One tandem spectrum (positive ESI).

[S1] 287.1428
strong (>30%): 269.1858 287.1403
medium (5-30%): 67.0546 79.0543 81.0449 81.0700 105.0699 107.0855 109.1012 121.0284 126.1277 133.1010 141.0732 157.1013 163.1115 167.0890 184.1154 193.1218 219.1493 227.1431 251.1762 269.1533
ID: By mass alone: 163.1115 C11H15O+, 126.1277 C8H16N+, 109.1012 C8H13+, 107.0855 C8H11+, 105.0699 C8H9+, 81.0700 C6H9+, 81.0449 C4H5N2+, 79.0543 C6H7+, 67.0546 C5H7+. Retention time: 3.2 min.

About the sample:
Source given for the study: environmental samples
Mass spectrometer: Q Exactive
Preparation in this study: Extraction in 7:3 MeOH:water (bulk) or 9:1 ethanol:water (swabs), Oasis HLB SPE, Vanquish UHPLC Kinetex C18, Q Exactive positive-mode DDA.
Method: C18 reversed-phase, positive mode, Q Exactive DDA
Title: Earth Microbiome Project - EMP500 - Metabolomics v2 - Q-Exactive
